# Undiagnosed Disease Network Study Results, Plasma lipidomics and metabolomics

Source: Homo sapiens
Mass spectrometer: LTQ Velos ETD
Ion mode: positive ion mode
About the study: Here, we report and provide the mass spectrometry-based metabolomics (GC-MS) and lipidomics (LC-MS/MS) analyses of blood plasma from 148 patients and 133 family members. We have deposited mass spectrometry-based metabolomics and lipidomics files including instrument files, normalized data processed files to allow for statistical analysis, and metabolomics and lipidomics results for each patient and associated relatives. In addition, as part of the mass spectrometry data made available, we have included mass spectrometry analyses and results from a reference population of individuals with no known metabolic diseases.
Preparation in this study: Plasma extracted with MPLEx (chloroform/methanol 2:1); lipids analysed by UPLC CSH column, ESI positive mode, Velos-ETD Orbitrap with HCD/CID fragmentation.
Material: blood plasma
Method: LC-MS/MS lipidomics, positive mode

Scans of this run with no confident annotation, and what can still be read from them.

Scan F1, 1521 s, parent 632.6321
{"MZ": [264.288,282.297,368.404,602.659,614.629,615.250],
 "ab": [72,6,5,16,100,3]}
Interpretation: Likely inorganic or metal-containing ion. Estimated probability 0.80.

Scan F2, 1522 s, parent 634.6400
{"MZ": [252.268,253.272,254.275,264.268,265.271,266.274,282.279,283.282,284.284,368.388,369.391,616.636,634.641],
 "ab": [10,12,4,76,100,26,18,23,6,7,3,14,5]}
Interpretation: Ion formula probably C42H82NO2+. The selected precursor is its M+2 isotope peak.

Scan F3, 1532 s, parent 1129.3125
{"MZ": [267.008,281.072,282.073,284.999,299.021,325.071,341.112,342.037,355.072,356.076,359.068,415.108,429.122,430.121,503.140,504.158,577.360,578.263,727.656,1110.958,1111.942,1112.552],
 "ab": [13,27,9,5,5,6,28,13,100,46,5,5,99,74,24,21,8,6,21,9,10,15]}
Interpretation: Likely siloxane background ion. A better scan would help confirm this. Estimated probability 0.93.

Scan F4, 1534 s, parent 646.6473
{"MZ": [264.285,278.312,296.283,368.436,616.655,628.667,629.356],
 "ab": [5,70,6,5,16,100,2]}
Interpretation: Ion formula probably C43H84NO2+. A better scan would help confirm this. Much of the strong signal is not assigned to this ion.

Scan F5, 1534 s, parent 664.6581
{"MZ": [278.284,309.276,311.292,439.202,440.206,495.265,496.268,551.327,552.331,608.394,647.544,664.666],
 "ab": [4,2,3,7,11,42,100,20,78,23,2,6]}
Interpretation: Ion formula probably C43H86NO3+. Much of the strong signal is not assigned to this ion.

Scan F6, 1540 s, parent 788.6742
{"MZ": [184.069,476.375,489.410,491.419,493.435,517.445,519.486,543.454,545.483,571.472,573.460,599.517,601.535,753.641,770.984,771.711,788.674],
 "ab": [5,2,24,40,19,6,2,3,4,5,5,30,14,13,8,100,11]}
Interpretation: Neutral losses: H2O + NH3 to 753.641. Fragment formulas: 753.641 C49H85O5+, 571.472 C37H63O4+, 517.445 C30H61O6+. Ion formula probably C49H90NO6+.

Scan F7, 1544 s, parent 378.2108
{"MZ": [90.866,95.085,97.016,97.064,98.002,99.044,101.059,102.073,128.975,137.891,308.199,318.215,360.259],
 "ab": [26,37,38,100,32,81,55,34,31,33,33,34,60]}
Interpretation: Ion formula probably C17H32NO8+. A better scan would help confirm this. Estimated probability 0.75.

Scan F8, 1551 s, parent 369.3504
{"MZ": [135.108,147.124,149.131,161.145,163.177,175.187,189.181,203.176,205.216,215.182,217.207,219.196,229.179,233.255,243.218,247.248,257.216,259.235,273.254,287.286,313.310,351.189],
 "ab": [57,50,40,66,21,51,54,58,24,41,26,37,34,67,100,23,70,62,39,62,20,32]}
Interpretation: Ion formula probably C27H45+. A better scan would help confirm this. Much of the strong signal is not assigned to this ion.

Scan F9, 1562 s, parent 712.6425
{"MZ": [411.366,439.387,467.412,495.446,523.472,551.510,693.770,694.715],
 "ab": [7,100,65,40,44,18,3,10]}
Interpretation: Ion formula probably C43H86NO6+. A better scan would help confirm this.

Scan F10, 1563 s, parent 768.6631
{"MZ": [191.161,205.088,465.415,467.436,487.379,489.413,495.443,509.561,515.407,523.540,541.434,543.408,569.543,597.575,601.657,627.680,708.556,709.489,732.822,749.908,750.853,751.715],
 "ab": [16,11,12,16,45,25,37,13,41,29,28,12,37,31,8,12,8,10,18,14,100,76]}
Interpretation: Ion formula probably C53H86NO2+. A better scan would help confirm this.

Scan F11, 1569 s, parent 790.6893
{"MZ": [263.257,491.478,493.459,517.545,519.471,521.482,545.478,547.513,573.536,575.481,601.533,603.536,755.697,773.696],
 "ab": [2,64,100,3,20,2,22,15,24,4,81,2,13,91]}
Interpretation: Ion formula probably C49H92NO6+.

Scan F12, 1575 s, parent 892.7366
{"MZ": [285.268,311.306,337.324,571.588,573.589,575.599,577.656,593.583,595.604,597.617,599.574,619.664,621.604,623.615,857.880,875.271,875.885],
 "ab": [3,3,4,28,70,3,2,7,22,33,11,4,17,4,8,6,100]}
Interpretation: Ion formula C57H98NO6+; adduct and structure open. A better scan would help confirm this.

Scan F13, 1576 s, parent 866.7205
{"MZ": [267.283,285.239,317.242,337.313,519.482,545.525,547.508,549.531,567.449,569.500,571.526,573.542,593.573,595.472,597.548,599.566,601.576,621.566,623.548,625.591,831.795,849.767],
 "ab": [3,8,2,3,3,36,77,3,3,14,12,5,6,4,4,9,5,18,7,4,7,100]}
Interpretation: Main product ions: 601.576 C37H77O5+, 573.542 C35H73O5+, 547.508 C36H67O3+. Ion formula probably C55H96NO6+.

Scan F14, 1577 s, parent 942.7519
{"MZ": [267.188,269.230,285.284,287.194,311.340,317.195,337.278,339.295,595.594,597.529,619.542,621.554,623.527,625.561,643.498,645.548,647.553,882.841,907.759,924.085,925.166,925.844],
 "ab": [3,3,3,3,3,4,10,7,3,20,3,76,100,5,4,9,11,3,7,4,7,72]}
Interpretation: Ion formula probably C61H100NO6+.

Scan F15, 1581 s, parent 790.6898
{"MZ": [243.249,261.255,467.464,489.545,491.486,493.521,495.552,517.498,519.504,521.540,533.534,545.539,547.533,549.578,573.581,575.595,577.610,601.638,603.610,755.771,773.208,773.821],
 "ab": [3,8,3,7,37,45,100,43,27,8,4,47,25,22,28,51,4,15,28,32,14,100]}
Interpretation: Ion formula C49H92NO6+; adduct and structure open. A better scan would help confirm this.
